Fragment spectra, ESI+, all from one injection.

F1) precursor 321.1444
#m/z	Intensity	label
321.1438	100.00	C16H21N2O5+ precursor
303.1316	18.48
289.1180	16.07	C15H17N2O4+ loss of CH4O
303.1675	14.83
261.1254	14.25
205.0980	13.58	C11H13N2O2+
242.1180	9.40	C15H16NO2+ loss of CH5NO3
289.1553	7.19
275.1368	6.15
215.1068	5.92	C14H15O2+
279.0971	5.75	C13H15N2O5+ loss of C3H6
276.1243	5.47
171.1169	5.22	C13H15+
286.1075	5.14	C16H16NO4+ loss of H2O + NH3
161.0965	5.01	C11H13O+
135.0802	4.93	C9H11O+
187.1116	4.88	C13H15O+
85.0285	4.84	C4H5O2+
145.1014	4.80	C11H13+
213.0911	4.71	C14H13O2+
304.1190	4.45
83.0492	4.37	C5H7O+
257.1548	4.29
285.1199	2.92
215.1426	2.83	C15H19O+
285.1497	2.82
124.0757	2.71	C7H10NO+
201.0898	2.65
-> Likely formula C16H20N2O5 ([M+H]+, ion C16H21N2O5+). RT 3.9 min.

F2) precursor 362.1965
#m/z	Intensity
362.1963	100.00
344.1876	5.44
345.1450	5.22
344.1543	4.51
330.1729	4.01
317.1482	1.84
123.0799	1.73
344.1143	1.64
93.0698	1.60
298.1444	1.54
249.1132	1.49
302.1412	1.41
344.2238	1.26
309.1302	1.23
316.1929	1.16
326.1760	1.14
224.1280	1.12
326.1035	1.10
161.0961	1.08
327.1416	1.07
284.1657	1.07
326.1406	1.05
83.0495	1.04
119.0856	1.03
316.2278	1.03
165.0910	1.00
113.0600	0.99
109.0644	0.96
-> Ion formula probably C20H28NO5+. RT 3.9 min.

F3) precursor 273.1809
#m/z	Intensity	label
114.0913	100.00	C6H12NO+
241.1546	20.91	C12H21N2O3+ loss of CH4O
273.1817	10.27	C13H25N2O4+ precursor
111.0440	8.73	C6H7O2+
224.1283	7.24	C12H18NO3+ loss of CH7NO
96.0808	5.22	C6H10N+
131.1179	4.90	C6H15N2O+
206.1176	4.60	C12H16NO2+ loss of CH9NO2
115.0753	4.52	C6H11O2+
143.0703	3.09
129.0546	3.05
-> Likely formula C13H24N2O4 ([M+H]+, ion C13H25N2O4+). Class: Fatty Acyls. RT 3.9 min.
Ranked candidates for C13H24N2O4 [M+H]+: NC(=O)CCCCCNC(=O)CCCCCC(=O)O (in silico): 0.07 | COC(=O)CCCCC(=O)NCCCCCC(N)=O (in silico): 0.05 | none of these: 0.88

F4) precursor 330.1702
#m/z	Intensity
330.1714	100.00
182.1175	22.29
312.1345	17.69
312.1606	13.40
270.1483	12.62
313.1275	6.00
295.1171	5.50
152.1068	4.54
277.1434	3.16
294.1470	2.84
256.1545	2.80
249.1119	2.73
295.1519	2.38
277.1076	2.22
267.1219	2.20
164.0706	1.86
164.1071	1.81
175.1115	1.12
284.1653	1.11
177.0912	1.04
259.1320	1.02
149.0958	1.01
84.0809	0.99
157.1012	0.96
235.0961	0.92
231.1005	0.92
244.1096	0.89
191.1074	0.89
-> Ion formula probably C19H24NO4+. RT 3.9 min.

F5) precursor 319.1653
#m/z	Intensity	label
319.1655	100.00	C17H23N2O4+ precursor
287.1388	27.17	C16H19N2O3+ loss of CH4O
259.1446	16.08	C15H19N2O2+ loss of C2H4O2
301.1518	13.27
301.1165	7.26
255.1122	5.02	C15H15N2O2+ loss of C2H8O2
199.1112	4.33	C14H15O+
273.1500	2.79
213.1272	2.77	C15H17O+
255.1368	2.65
287.1068	2.56
157.1012	2.51	C12H13+
273.1237	2.43	C15H17N2O3+ loss of C2H6O
275.1757	2.29	C16H23N2O2+ loss of CO2
187.1119	2.24	C13H15O+
161.0964	2.00	C11H13O+
119.0853	1.99	C9H11+
143.0859	1.97	C11H11+
209.1321	1.96	C16H17+
105.0696	1.91	C8H9+
213.0908	1.88	C14H13O2+
159.0806	1.86	C11H11O+
227.1432	1.85	C16H19O+ loss of CH4N2O3
133.1016	1.75	C10H13+
109.0650	1.73	C7H9O+
185.0961	1.70	C13H13O+
124.0754	1.68	C7H10NO+
171.1168	1.67	C13H15+
-> Ion formula probably C17H23N2O4+. RT 4.0 min.

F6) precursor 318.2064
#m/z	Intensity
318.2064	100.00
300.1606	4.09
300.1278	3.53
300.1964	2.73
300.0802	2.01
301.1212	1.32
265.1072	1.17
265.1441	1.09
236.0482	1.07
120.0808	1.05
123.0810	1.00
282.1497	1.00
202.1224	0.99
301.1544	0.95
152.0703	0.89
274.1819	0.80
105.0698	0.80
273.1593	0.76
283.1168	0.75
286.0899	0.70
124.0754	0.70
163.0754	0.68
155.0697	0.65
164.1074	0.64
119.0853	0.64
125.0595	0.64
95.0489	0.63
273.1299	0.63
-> Ion formula probably C19H28NO3+. RT 4.0 min.

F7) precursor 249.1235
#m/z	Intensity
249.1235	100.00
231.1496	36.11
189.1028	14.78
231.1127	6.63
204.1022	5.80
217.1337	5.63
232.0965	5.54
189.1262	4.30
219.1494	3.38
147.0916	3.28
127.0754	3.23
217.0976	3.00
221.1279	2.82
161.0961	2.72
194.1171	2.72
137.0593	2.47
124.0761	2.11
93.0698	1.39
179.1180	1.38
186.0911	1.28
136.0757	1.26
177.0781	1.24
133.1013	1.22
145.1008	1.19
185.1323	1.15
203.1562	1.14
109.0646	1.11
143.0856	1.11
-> Ion formula probably C13H17N2O3+. The call may need more than this one scan. RT 4.0 min.

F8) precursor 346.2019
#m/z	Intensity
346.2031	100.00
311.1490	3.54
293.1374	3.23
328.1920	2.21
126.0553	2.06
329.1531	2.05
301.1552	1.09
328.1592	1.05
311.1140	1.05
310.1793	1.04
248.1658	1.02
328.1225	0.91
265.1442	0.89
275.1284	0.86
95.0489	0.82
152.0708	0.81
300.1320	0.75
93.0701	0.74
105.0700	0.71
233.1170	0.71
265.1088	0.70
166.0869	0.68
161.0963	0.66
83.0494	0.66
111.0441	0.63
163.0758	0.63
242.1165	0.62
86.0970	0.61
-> Neutral losses: H2O to 328.1920. Small ions: 152.0708 C8H10NO2+, 126.0553 C6H8NO2+, 111.0441 C6H7O2+, 105.0700 C8H9+, 95.0489 C6H7O+, 93.0701 C7H9+, 83.0494 C5H7O+. No confident formula. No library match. RT 4.0 min.

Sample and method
Source given for the study: environmental samples
Acquired on: Q Exactive
Study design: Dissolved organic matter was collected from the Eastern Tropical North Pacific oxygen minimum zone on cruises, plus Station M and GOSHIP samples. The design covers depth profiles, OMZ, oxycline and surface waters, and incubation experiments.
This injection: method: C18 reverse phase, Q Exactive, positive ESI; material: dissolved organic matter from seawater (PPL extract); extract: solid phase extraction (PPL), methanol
Data set: Lab ETNP 2017 and 2018
Tags: DOM, marine metabolomes
Repository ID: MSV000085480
